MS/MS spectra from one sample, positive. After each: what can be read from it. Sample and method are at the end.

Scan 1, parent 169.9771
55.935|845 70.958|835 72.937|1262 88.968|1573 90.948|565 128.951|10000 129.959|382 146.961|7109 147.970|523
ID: Likely inorganic or metal-containing ion. Confidence 0.80. Retention time: 6.5 min.

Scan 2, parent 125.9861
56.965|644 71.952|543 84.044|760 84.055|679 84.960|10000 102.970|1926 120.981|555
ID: Probably not a sample metabolite as such: calcium adduct ion, CaC3H4NO2+. Confidence 0.65. Retention time: 6.7 min.

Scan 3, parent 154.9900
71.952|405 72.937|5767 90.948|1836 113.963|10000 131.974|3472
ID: Likely inorganic or metal-containing ion. Confidence 0.80. Retention time: 6.5 min.

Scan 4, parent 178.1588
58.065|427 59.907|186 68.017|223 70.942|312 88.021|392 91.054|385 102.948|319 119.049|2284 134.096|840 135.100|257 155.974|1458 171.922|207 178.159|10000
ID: Tentative composition C12H20N+. Retention time: 6.7 min.

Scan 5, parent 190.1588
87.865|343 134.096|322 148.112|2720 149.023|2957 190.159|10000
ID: Ion formula C13H20N+; adduct and structure open. Retention time: 6.3 min.

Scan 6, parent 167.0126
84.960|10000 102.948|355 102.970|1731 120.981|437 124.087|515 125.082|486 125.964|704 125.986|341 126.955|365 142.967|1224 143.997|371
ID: Likely inorganic or metal-containing ion. Confidence 0.80. Retention time: 6.8 min.

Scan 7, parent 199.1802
58.914|446 66.953|479 74.097|10000 [C4H12N+] 85.083|514 100.075|3047 [C5H10NO+] 116.962|2158 117.959|5962 134.972|2360 160.091|545 199.180|2247 [C11H23N2O+ precursor]
ID: C11H23N2O+; most likely C11H22N2O as [M+H]+. No structure assigned. Confidence 0.74. Retention time: 6.7 min.
Ranked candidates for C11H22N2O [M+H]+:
3-cyclohexyl-1,1-diethylurea, CCN(CC)C(=O)NC1CCCCC1 0.49
not listed 0.51

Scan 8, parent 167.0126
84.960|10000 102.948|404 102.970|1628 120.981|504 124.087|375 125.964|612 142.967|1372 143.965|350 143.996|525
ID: Likely inorganic or metal-containing ion. Confidence 0.80. Retention time: 6.4 min.

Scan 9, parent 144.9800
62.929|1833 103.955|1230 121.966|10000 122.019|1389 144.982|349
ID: Likely inorganic or metal-containing ion. Confidence 0.80. Retention time: 6.5 min.

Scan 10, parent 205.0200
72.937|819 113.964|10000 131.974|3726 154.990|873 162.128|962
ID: Likely inorganic or metal-containing ion. Confidence 0.80. Retention time: 6.4 min.

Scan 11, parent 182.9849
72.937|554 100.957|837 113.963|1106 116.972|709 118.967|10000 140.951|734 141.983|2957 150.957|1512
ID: Likely inorganic or metal-containing ion. Confidence 0.80. Retention time: 6.6 min.

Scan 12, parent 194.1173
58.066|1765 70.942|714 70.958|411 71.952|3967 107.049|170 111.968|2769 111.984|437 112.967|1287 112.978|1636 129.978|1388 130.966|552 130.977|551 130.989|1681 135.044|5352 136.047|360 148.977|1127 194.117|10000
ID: C11H16NO2+; most likely C11H16NO2 as [M]+. No structure assigned. Retention time: 6.6 min.

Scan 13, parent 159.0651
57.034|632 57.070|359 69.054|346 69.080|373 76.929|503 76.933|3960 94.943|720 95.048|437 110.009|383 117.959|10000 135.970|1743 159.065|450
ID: Likely inorganic or metal-containing ion. Confidence 0.80. Retention time: 6.4 min.

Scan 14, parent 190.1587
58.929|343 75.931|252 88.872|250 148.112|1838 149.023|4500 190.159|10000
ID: Tentative composition C13H20N+. Retention time: 6.7 min.

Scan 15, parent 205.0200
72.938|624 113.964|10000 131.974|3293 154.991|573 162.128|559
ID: Likely inorganic or metal-containing ion. Confidence 0.80. Retention time: 6.9 min.

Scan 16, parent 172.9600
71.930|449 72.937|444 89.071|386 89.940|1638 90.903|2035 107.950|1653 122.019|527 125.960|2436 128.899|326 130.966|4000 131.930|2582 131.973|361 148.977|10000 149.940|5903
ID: Likely inorganic or metal-containing ion. Confidence 0.80. Retention time: 6.5 min.

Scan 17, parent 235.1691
57.070|2272 [C4H9+] 66.080|385 179.106|1942 [C11H15O2+] 235.168|10000 [C15H23O2+ precursor]
ID: [M+H]+ of C15H22O2; a weak lead is 3,5-Ditert-butyl-4-hydroxybenzaldehyde, CC(C)(C)c1cc(C=O)cc(C(C)(C)C)c1O or something close to it. Confidence 0.53. Retention time: 6.3 min.
Ranked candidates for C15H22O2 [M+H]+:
3,5-Ditert-butyl-4-hydroxybenzaldehyde, CC(C)(C)c1cc(C=O)cc(C(C)(C)C)c1O 0.49
3,5-Di-tert-butylsalicylaldehyde, CC(C)(C)c1cc(C=O)c(O)c(C(C)(C)C)c1 0.15
2,4-ditert-butyl-3-hydroxybenzaldehyde, CC(C)(C)c1ccc(C=O)c(C(C)(C)C)c1O 0.03
not listed 0.33

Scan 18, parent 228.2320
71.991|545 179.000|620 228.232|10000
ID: Ion formula C14H30NO+; adduct and structure open. This scan alone may not settle the call. Retention time: 6.8 min.

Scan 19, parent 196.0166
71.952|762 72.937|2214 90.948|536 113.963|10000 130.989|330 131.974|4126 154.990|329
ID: Likely inorganic or metal-containing ion. Confidence 0.80. Retention time: 6.7 min.

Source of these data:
Acquired on: Q Exactive
Study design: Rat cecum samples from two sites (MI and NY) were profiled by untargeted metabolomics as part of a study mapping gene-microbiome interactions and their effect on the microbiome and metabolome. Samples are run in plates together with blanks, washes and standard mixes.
Run type: blank
Method: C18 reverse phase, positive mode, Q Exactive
Title: CMI - SEED - Cecum Metabolomics
Repository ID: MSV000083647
